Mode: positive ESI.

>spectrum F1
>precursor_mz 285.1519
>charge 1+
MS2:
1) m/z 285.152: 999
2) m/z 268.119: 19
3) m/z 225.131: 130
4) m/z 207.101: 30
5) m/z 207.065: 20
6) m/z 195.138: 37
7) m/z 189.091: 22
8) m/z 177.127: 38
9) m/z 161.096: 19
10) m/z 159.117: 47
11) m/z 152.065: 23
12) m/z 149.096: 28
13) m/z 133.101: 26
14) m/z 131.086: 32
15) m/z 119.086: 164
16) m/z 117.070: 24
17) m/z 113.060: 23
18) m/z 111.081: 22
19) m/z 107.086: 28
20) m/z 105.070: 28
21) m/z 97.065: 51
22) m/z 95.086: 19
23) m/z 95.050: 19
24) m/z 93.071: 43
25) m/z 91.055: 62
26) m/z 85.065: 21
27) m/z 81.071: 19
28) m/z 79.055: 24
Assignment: Best ion formula, uncertain: C15H25O3S+. RT = 240 s.
Fragment ions: 79.055: C6H7+ | 81.071: C6H9+ | 85.065: C5H9O+ | 91.055: C7H7+ (C8H18O3S lost) | 93.071: C7H9+ (C8H16O3S lost) | 95.050: C6H7O+ (C9H18O2S lost) | 95.086: C7H11+ (C8H14O3S lost) | 97.065: C6H9O+ (C9H16O2S lost) | 105.070: C8H9+ (C7H16O3S lost) | 107.086: C8H11+ (C7H14O3S lost) | 111.081: C7H11O+ (C8H14O2S lost) | 113.060: C6H9O2+ (C9H16OS lost) | 117.070: C9H9+ (C6H16O3S lost) | 119.086: C9H11+ (C6H14O3S lost) | 131.086: C10H11+ (C5H14O3S lost) | 133.101: C10H13+ (C5H12O3S lost) | 149.096: C10H13O+ (C5H12O2S lost) | 152.065: C9H12S+• | 159.117: C12H15+ (C3H10O3S lost) | 161.096: C11H13O+ (C4H12O2S lost) | 177.127: C12H17O+ (C3H8O2S lost) | 189.091: C12H13O2+ (C3H12OS lost) | 195.138: C12H19O2+ (C3H6OS lost) | 225.131: C13H21OS+ (C2H4O2 lost) | 285.152: C15H25O3S+ precursor

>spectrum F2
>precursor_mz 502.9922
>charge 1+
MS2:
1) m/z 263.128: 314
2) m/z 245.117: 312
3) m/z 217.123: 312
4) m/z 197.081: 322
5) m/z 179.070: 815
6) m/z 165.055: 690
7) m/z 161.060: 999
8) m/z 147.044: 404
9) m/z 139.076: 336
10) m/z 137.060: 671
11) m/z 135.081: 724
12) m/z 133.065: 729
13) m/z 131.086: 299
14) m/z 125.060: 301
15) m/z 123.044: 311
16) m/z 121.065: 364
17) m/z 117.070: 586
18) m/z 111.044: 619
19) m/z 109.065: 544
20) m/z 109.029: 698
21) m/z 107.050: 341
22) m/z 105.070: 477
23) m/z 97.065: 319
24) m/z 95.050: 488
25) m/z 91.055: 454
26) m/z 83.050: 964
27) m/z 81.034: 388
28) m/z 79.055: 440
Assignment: By mass alone: 135.081 C9H11O+, 131.086 C10H11+, 125.060 C7H9O2+, 123.044 C7H7O2+, 121.065 C8H9O+, 117.070 C9H9+, 111.044 C6H7O2+, 109.065 C7H9O+, 109.029 C6H5O2+, 107.050 C7H7O+, 105.070 C8H9+, 97.065 C6H9O+, 95.050 C6H7O+, 91.055 C7H7+, 83.050 C5H7O+, 81.034 C5H5O+, 79.055 C6H7+. Tentative formulas, best first: C17H11O18+ (100% of fragment height). RT = 242 s

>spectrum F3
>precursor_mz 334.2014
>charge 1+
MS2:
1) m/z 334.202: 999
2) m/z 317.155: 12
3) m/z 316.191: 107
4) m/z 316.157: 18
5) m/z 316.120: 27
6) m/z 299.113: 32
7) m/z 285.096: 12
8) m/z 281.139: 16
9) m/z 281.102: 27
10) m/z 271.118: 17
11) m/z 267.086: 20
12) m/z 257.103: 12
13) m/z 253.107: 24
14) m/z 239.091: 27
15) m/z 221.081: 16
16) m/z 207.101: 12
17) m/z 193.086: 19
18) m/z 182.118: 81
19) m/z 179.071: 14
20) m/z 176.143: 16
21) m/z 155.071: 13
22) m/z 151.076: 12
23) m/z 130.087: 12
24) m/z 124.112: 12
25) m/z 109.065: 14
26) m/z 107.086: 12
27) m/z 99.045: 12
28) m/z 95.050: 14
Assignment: Likely formula C19H27NO4 ([M+H]+, ion C19H28NO4+). RT = 242 s.
Fragment ions: 95.050: C6H7O+ | 99.045: C5H7O2+ | 107.086: C8H11+ | 109.065: C7H9O+ | 124.112: C8H14N+ | 130.087: C6H12NO2+ | 151.076: C9H11O2+ (C10H17NO2 lost) | 155.071: C8H11O3+ (C11H17NO lost) | 176.143: C12H18N+ (C7H10O4 lost) | 179.071: C10H11O3+ (C9H17NO lost) | 182.118: C10H16NO2+ (C9H12O2 lost) | 193.086: C11H13O3+ (C8H15NO lost) | 221.081: C12H13O4+ (C7H15N lost) | 316.191: C19H26NO3+ (H2O lost) | 334.202: C19H28NO4+ precursor

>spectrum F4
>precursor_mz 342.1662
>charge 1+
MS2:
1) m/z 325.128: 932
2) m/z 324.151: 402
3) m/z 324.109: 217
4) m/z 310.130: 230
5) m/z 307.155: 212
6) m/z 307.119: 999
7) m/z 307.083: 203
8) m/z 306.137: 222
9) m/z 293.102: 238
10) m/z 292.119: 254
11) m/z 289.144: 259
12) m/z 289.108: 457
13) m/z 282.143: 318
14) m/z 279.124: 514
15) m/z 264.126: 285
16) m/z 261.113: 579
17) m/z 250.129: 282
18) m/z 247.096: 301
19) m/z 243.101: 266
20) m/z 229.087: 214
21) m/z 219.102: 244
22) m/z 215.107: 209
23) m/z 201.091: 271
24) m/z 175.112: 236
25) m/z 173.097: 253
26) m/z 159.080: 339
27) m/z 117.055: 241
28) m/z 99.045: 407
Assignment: By mass alone: 117.055 C5H9O3+, 99.045 C5H7O2+. RT = 246 s

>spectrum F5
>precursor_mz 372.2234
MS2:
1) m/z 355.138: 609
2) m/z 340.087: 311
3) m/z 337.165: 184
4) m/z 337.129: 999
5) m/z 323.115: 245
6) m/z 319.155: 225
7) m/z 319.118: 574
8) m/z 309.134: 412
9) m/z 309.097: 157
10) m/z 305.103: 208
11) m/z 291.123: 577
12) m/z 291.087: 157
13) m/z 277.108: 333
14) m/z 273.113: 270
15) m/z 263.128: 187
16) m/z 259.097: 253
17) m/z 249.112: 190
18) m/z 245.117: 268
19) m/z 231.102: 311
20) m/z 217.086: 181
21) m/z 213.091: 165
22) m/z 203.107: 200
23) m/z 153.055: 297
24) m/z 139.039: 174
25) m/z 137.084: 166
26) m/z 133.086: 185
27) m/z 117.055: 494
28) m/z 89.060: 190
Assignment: By mass alone: 153.055 C8H9O3+, 139.039 C7H7O3+, 133.086 C6H13O3+, 117.055 C5H9O3+, 89.060 C4H9O2+. RT = 247 s

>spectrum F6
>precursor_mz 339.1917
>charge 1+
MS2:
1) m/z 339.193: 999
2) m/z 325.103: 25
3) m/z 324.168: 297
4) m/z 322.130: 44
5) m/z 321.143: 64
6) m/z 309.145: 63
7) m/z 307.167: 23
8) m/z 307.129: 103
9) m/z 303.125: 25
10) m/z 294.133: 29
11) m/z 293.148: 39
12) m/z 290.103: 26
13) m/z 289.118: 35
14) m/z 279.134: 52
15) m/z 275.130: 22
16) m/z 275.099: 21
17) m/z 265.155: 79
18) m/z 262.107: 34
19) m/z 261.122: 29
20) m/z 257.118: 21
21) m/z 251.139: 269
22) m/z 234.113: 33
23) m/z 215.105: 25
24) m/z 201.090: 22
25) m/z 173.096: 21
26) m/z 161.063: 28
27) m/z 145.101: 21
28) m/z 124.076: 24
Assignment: Best ion formula, uncertain: C17H27N2O5+. This scan alone may not settle the call. RT = 248 s.
Fragment ions: 124.076: C7H10NO+ | 145.101: C11H13+ (C6H14N2O5 lost) | 173.096: C12H13O+ (C5H14N2O4 lost) | 234.113: C13H16NO3+ (C4H11NO2 lost) | 251.139: C13H19N2O3+ (C4H8O2 lost) | 257.118: C16H17O3+ (CH10N2O2 lost) | 265.155: C14H21N2O3+ (C3H6O2 lost) | 307.167: C16H23N2O4+ (CH4O lost) | 309.145: C15H21N2O5+ (C2H6 lost) | 324.168: C16H24N2O5+• | 339.193: C17H27N2O5+ precursor

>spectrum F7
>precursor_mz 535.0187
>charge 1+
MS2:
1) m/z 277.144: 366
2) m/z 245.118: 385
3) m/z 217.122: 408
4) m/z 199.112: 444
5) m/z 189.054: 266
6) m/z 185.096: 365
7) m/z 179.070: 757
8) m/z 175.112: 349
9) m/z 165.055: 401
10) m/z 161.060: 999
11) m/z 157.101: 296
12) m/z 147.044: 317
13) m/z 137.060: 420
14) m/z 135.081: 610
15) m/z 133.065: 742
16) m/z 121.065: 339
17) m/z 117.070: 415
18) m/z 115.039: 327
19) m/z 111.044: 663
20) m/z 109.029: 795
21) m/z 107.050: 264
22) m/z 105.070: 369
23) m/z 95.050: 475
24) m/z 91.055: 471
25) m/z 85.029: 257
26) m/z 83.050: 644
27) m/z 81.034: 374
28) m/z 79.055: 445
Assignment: By mass alone: 157.101 C12H13+, 135.081 C9H11O+, 121.065 C8H9O+, 117.070 C9H9+, 115.039 C5H7O3+, 111.044 C6H7O2+, 109.029 C6H5O2+, 107.050 C7H7O+, 105.070 C8H9+, 95.050 C6H7O+, 91.055 C7H7+, 85.029 C4H5O2+, 83.050 C5H7O+, 81.034 C5H5O+, 79.055 C6H7+. RT = 250 s

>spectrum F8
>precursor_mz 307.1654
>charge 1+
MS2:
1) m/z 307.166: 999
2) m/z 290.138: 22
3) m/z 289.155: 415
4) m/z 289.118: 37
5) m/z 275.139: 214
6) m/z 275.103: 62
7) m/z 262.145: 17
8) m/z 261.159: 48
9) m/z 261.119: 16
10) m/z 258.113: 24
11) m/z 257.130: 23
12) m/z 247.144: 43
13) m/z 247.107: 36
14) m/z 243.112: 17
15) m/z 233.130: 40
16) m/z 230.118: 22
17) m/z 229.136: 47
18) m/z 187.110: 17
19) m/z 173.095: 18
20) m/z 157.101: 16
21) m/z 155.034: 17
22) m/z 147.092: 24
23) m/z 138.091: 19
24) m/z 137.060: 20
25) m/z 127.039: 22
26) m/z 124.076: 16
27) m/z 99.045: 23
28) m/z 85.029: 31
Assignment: Composition C16H23N2O4+; not identified further. RT = 252 s

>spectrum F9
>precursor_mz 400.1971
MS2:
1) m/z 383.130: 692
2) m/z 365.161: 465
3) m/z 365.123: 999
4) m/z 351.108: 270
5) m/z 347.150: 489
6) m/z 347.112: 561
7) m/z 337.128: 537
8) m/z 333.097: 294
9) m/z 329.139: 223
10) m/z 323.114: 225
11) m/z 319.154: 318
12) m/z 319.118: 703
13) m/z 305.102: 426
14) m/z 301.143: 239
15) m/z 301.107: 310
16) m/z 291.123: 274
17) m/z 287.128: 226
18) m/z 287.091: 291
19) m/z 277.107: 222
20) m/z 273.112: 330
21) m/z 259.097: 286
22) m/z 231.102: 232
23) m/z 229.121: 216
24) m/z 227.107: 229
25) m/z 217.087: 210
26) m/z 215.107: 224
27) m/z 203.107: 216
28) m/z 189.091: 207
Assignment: Likely formula C19H26O8 ([M+NH4]+, ion C19H30NO8+). RT = 254 s.
Fragment ions: 189.091: C12H13O2+ | 203.107: C13H15O2+ (C6H15NO6 lost) | 215.107: C14H15O2+ (C5H15NO6 lost) | 217.087: C13H13O3+ (C6H17NO5 lost) | 273.112: C16H17O4+ (C3H13NO4 lost) | 287.091: C16H15O5+ (C3H15NO3 lost) | 287.128: C17H19O4+ (C2H11NO4 lost) | 291.123: C16H19O5+ (C3H11NO3 lost) | 301.107: C17H17O5+ (C2H13NO3 lost) | 305.102: C16H17O6+ (C3H13NO2 lost) | 319.118: C17H19O6+ (C2H11NO2 lost) | 319.154: C18H23O5+ (CH7NO3 lost) | 323.114: C16H19O7+ (C3H11NO lost) | 329.139: C19H21O5+ (H9NO3 lost) | 337.128: C17H21O7+ (C2H9NO lost) | 347.150: C19H23O6+ (2 H2O + NH3 lost) | 365.161: C19H25O7+ (H2O + NH3 lost)

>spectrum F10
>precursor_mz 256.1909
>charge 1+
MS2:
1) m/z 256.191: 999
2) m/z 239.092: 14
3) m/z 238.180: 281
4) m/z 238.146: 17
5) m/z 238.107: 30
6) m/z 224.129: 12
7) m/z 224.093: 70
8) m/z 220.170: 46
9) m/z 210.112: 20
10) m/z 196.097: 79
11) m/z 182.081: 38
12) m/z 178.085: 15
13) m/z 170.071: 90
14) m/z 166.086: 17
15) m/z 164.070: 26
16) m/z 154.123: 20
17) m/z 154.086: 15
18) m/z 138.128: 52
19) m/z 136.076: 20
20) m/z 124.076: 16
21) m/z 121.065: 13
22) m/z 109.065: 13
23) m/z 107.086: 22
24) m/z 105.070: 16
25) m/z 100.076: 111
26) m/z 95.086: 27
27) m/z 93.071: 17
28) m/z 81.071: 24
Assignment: Likely formula C14H25NO3 ([M+H]+, ion C14H26NO3+). RT = 256 s.
Fragment ions: 81.071: C6H9+ (C8H17NO3 lost) | 93.071: C7H9+ (C7H17NO3 lost) | 95.086: C7H11+ (C7H15NO3 lost) | 100.076: C5H10NO+ (C9H16O2 lost) | 105.070: C8H9+ (C6H17NO3 lost) | 107.086: C8H11+ (C6H15NO3 lost) | 109.065: C7H9O+ (C7H17NO2 lost) | 121.065: C8H9O+ (C6H17NO2 lost) | 124.076: C7H10NO+ (C7H16O2 lost) | 136.076: C8H10NO+ (C6H16O2 lost) | 138.128: C9H16N+ (C5H10O3 lost) | 154.086: C8H12NO2+ (C6H14O lost) | 154.123: C9H16NO+ (C5H10O2 lost) | 220.170: C14H22NO+ (2 H2O lost) | 238.180: C14H24NO2+ (H2O lost) | 256.191: C14H26NO3+ precursor

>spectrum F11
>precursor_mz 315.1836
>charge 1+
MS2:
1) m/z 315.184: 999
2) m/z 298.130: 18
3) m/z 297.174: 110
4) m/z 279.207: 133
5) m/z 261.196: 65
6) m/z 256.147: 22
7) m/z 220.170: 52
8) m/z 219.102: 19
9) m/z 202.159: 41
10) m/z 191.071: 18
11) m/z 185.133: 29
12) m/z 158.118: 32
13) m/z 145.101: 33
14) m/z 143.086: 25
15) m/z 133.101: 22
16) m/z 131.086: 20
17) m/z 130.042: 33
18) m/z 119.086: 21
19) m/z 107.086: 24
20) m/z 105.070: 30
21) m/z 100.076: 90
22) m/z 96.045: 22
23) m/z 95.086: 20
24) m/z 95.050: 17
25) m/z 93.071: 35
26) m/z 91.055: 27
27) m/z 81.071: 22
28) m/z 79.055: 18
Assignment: Losses from the precursor: H2O to 297.174, HCl to 279.207. By mass alone: 158.118 C8H16NO2+, 145.101 C11H13+, 143.086 C11H11+, 133.101 C10H13+, 131.086 C10H11+, 119.086 C9H11+, 107.086 C8H11+, 105.070 C8H9+, 100.076 C5H10NO+, 96.045 C5H6NO+, 95.086 C7H11+, 95.050 C6H7O+, 93.071 C7H9+, 91.055 C7H7+, 81.071 C6H9+, 79.055 C6H7+. Tentative formulas, best first: C16H28ClN2O2+ (100% of fragment height). RT = 259 s

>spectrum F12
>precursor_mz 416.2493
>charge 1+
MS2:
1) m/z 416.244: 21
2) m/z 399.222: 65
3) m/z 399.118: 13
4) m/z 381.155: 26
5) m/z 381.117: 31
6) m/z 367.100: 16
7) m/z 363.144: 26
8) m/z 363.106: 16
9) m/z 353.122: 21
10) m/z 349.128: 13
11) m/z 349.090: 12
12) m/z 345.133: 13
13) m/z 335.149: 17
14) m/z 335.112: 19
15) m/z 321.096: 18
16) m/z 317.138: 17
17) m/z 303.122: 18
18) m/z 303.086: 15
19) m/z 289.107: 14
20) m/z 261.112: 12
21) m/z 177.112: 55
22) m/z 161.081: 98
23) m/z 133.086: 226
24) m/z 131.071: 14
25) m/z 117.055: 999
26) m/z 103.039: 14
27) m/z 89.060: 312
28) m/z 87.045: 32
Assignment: Tentatively COC(=O)COCCOCCOCCOCCOCCOCCOCCO or a related isomer (C17H34O10, [M+NH4]+). Likely class: Carboxylic acids and derivatives. RT = 261 s.
Fragment ions: 89.060: C4H9O2+ | 117.055: C5H9O3+ | 133.086: C6H13O3+ | 161.081: C7H13O4+ | 177.112: C8H17O4+
Structure candidates for C17H34O10 [M+NH4]+, most likely first: COC(=O)COCCOCCOCCOCCOCCOCCOCCO: 0.38 | other: 0.62

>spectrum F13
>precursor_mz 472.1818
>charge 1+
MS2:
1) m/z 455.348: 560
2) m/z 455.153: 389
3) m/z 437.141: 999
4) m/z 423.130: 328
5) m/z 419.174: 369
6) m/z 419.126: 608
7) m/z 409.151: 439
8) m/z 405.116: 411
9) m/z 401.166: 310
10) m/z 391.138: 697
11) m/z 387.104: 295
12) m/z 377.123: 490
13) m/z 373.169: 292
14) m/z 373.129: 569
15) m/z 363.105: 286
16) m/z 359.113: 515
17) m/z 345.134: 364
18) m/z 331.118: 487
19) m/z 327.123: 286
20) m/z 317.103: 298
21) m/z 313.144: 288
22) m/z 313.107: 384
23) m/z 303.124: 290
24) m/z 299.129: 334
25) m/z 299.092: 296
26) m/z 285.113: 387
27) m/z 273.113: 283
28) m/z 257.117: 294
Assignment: Likely formula C21H26O11 ([M+NH4]+, ion C21H30NO11+). This scan alone may not settle the call. RT = 266 s.
Fragment ions: 257.117: C16H17O3+ | 273.113: C16H17O4+ (C5H13NO7 lost) | 299.129: C18H19O4+ (C3H11NO7 lost) | 303.124: C17H19O5+ (C4H11NO6 lost) | 313.107: C18H17O5+ (C3H13NO6 lost) | 313.144: C19H21O4+ (C2H9NO7 lost) | 327.123: C19H19O5+ (C2H11NO6 lost) | 331.118: C18H19O6+ (C3H11NO5 lost) | 345.134: C19H21O6+ (C2H9NO5 lost) | 359.113: C19H19O7+ (C2H11NO4 lost) | 373.129: C20H21O7+ (CH9NO4 lost) | 377.123: C19H21O8+ (C2H9NO3 lost) | 409.151: C20H25O9+ (CH5NO2 lost) | 423.130: C20H23O10+ (CH7NO lost)

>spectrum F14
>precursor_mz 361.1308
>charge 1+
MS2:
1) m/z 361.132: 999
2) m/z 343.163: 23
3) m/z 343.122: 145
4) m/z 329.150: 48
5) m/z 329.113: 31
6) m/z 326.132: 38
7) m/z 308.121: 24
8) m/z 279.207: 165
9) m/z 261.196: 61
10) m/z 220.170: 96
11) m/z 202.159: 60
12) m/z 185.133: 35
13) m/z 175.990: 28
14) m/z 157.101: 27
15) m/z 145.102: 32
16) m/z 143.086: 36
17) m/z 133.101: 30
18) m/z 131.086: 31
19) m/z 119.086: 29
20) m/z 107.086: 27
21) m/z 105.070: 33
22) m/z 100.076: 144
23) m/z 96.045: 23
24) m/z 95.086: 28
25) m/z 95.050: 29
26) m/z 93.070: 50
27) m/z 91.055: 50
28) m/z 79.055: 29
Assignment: Losses from the precursor: H2O to 343.122. By mass alone: 157.101 C12H13+, 145.102 C11H13+, 143.086 C11H11+, 133.101 C10H13+, 131.086 C10H11+, 119.086 C9H11+, 107.086 C8H11+, 105.070 C8H9+, 100.076 C5H10NO+, 96.045 C5H6NO+, 95.086 C7H11+, 95.050 C6H7O+, 93.070 C7H9+, 91.055 C7H7+, 79.055 C6H7+. RT = 267 s

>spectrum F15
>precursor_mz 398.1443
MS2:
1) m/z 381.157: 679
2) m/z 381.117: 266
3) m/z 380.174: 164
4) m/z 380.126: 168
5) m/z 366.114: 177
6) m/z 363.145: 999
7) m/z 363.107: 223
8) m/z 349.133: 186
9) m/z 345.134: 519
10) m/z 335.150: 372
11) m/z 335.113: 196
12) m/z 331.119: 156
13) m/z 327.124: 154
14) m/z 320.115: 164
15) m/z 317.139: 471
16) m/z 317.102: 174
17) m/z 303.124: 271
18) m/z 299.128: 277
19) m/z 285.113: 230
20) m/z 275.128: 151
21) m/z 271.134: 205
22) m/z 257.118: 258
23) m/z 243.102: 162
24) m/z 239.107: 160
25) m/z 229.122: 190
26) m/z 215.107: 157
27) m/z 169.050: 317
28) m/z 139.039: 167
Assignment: Composition C18H24NO9+; not identified further. RT = 267 s

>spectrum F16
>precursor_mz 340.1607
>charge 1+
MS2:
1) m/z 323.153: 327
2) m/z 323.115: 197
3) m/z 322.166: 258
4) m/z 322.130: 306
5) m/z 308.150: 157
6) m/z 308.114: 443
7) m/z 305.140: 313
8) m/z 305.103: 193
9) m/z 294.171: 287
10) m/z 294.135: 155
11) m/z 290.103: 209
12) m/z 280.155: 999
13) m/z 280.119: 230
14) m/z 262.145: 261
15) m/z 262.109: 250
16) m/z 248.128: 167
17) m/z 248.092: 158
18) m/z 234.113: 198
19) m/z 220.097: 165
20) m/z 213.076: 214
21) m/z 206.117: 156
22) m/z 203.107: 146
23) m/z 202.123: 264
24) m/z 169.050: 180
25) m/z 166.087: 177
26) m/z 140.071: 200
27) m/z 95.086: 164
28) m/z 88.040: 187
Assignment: Best ion formula, uncertain: C13H26NO9+. This scan alone may not settle the call. Much of the strong signal is not assigned to this ion. RT = 268 s

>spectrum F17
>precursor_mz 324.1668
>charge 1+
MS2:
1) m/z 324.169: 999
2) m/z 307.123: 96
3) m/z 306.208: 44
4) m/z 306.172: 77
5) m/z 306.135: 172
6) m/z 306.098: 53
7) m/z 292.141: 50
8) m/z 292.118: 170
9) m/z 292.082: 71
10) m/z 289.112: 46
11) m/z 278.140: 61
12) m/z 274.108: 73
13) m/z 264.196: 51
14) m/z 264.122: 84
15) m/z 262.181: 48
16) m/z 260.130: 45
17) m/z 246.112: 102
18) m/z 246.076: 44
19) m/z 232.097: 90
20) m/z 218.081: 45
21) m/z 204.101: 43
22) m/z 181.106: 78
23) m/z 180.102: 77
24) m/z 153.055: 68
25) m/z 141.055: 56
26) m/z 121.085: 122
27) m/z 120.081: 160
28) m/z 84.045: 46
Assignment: Likely calcium adduct ion: CaC16H30NOS+. RT = 269 s

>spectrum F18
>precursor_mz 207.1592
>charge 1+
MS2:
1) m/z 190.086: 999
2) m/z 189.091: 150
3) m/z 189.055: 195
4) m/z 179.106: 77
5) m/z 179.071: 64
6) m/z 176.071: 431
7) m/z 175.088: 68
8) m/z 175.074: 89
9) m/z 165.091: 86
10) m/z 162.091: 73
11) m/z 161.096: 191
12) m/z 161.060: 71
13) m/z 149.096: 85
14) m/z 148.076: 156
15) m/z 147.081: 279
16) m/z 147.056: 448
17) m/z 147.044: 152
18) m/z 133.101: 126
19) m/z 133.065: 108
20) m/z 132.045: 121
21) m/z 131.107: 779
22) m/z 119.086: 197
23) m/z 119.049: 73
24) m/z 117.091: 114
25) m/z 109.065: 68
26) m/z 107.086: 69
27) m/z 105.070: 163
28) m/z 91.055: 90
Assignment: Likely formula C10H22O4 ([M+H]+, ion C10H23O4+). Much of the strong signal is not assigned to this ion. RT = 271 s

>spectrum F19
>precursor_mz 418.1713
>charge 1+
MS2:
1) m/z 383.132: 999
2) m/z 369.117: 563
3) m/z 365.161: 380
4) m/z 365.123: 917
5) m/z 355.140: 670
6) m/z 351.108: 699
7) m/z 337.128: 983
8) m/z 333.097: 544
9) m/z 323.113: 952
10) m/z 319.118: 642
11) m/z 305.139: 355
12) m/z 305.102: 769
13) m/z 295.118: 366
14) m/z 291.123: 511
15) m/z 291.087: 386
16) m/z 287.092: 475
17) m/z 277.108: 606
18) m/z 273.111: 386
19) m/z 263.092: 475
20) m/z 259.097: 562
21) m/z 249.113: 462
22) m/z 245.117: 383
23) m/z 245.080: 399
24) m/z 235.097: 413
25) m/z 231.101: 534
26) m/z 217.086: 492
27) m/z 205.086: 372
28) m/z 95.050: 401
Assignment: Likely formula C18H24O10 ([M+NH4]+, ion C18H28NO10+). RT = 271 s.
Fragment ions: 95.050: C6H7O+ | 205.086: C12H13O3+ | 217.086: C13H13O3+ | 235.097: C13H15O4+ (C5H13NO6 lost) | 249.113: C14H17O4+ (C4H11NO6 lost) | 259.097: C15H15O4+ (C3H13NO6 lost) | 277.108: C15H17O5+ (C3H11NO5 lost) | 287.092: C16H15O5+ (C2H13NO5 lost) | 291.087: C15H15O6+ (C3H13NO4 lost) | 291.123: C16H19O5+ (C2H9NO5 lost) | 295.118: C15H19O6+ (C3H9NO4 lost) | 305.102: C16H17O6+ (C2H11NO4 lost) | 305.139: C17H21O5+ (CH7NO5 lost) | 319.118: C17H19O6+ (CH9NO4 lost) | 323.113: C16H19O7+ (C2H9NO3 lost) | 337.128: C17H21O7+ (CH7NO3 lost) | 351.108: C17H19O8+ (CH9NO2 lost) | 355.140: C17H23O8+ (CH5NO2 lost)

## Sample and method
Source given for the study: environmental samples
Instrument: Q Exactive
Material: seawater dissolved organic matter
Setting: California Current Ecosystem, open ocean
Extract: solid-phase extraction, PPL cartridge
Dataset: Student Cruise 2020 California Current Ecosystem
Keywords: DOM, Ocean, CCE
Repository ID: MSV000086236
